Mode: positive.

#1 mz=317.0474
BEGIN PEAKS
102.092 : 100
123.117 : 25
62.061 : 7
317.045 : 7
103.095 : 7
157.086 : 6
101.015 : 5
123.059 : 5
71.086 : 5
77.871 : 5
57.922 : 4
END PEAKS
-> Low-mass fragments fit 102.092 C5H12NO+, 71.086 C5H11+, 62.061 C2H8NO+. tR 143 s.

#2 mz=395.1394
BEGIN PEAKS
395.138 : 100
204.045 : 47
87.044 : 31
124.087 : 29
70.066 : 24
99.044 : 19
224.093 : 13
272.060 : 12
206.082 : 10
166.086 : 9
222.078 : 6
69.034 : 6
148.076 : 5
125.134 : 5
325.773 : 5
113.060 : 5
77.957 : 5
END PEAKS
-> Likely formula C17H22N4O5S ([M+H]+, ion C17H23N4O5S+). Class: Benzene and substituted derivatives. This scan alone may not settle the call. (p = 0.82). tR 151 s.

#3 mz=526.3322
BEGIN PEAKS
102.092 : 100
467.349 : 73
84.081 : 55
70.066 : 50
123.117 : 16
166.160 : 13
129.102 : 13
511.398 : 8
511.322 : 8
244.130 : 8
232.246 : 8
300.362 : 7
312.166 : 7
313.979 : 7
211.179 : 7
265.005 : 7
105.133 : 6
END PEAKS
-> Low-mass fragments fit 166.160 C11H20N+, 129.102 C6H13N2O+, 123.117 C9H15+, 102.092 C5H12NO+, 84.081 C5H10N+, 70.066 C4H8N+. tR 155 s.

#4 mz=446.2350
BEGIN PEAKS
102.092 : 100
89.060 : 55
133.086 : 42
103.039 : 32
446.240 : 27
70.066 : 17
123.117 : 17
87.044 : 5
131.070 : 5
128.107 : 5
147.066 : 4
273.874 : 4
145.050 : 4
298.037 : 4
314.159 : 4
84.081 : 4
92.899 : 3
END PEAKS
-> Low-mass fragments fit 133.086 C6H13O3+, 123.117 C9H15+, 103.039 C4H7O3+, 102.092 C5H12NO+, 89.060 C4H9O2+, 87.044 C4H7O2+, 70.066 C4H8N+. tR 157 s.

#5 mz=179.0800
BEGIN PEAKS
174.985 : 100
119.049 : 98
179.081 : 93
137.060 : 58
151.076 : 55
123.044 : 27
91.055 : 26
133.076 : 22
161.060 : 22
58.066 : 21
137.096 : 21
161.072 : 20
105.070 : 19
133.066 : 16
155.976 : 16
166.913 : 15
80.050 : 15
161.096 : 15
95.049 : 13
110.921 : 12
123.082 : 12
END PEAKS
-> Low-mass fragments fit 133.076 C8H9N2+, 123.044 C7H7O2+, 105.070 C8H9+, 95.049 C6H7O+, 91.055 C7H7+, 80.050 C5H6N+, 58.066 C3H8N+. tR 158 s.

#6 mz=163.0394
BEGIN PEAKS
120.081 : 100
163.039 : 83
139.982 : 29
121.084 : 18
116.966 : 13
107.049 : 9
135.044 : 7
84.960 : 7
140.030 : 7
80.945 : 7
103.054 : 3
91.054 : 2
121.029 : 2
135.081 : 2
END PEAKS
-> Low-mass fragments fit 107.049 C7H7O+. tR 162 s.

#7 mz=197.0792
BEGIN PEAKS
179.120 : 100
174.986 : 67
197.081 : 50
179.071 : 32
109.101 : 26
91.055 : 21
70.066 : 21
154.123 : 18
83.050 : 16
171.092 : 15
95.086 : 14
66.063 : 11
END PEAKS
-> Low-mass fragments fit 109.101 C8H13+, 95.086 C7H11+, 91.055 C7H7+, 83.050 C5H7O+. tR 164 s.

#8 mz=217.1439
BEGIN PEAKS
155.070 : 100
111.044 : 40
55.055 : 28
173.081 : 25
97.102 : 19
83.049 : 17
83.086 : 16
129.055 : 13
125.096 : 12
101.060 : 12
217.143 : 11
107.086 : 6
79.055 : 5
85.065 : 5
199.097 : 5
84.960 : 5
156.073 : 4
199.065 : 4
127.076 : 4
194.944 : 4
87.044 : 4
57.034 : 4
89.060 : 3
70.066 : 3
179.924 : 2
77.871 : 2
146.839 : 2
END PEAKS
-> Tentatively the lipid MG 8:1 (C11H20O4, [M+H]+). (p = 0.55). tR 165 s.

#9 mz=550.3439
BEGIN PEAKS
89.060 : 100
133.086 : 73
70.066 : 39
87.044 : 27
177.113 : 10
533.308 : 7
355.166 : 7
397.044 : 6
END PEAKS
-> Best ion formula, uncertain: C23H52NO13+. (p = 0.68). tR 166 s.

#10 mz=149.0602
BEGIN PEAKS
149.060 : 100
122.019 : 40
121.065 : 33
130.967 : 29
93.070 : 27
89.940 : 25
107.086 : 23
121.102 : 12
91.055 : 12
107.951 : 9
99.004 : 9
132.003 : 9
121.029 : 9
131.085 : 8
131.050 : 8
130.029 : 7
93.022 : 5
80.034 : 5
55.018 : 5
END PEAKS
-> Neutral losses: H2O to 131.050, CO to 121.065, C2H4 to 121.029. Composition C9H9O2+; not identified further. tR 187 s.

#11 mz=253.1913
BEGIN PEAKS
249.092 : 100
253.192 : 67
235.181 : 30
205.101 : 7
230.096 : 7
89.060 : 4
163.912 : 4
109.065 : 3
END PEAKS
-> Neutral losses: H2O to 235.181. Best ion formula, uncertain: C14H25N2O2+. This scan alone may not settle the call. tR 195 s.

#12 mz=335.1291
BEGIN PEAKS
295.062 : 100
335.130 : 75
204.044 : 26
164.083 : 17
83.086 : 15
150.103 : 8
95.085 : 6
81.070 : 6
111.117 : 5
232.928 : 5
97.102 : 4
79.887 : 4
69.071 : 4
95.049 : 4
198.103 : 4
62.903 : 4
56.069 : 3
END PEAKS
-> Low-mass fragments fit 150.103 C8H12N3+, 111.117 C8H15+, 95.085 C7H11+, 83.086 C6H11+, 81.070 C6H9+. tR 242 s.

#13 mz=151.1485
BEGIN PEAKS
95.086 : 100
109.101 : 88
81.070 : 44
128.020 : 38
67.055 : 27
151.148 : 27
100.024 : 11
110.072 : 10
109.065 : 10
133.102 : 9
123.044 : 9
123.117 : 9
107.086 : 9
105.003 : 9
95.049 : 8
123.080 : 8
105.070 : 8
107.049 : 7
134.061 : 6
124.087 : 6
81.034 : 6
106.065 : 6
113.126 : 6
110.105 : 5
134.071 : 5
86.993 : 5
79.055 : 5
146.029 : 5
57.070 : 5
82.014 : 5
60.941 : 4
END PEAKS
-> Neutral losses: C3H6 to 109.101, C4H8 to 95.086. Composition C11H19+; not identified further. This scan alone may not settle the call. (p = 0.98). tR 246 s.

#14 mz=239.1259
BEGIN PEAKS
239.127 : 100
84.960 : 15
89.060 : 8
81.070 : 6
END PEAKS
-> Best ion formula, uncertain: C11H20NaO4+. (p = 0.54). tR 248 s.
Candidates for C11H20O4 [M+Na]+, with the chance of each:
- Undecanedioic acid, O=C(O)CCCCCCCCCC(=O)O 36%
- something else 64%

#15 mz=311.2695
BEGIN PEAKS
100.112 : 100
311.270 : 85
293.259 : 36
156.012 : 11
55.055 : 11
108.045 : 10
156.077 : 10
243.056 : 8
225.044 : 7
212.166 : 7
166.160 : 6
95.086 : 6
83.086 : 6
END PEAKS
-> Neutral losses: H2O to 293.259. Tentatively 1,8-diazacycloicosane-9,20-dione, O=C1CCCCCCCCCCC(=O)NCCCCCCN1 (C18H34N2O2, [M+H]+). (p = 0.50). tR 254 s.
Candidates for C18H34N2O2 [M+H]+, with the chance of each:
- 1,8-diazacycloicosane-9,20-dione, O=C1CCCCCCCCCCC(=O)NCCCCCCN1 50%
- something else 50%

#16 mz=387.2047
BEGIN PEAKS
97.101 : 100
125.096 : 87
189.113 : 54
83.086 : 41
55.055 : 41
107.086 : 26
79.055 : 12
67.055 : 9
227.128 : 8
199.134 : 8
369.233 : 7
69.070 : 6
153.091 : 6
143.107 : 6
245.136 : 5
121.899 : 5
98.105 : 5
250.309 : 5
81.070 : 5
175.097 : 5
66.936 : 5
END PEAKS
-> Low-mass fragments fit 125.096 C8H13O+, 107.086 C8H11+, 97.101 C7H13+, 83.086 C6H11+, 79.055 C6H7+, 69.070 C5H9+, 67.055 C5H7+, 55.055 C4H7+. tR 265 s.

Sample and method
Organism or sample type: Homo sapiens
Instrument: Q Exactive
This injection: extract: 80% methanol; time: 10:00 h; material: saliva
Data set: SEED - Saliva Dataset
Tags: saliva, human, SEED
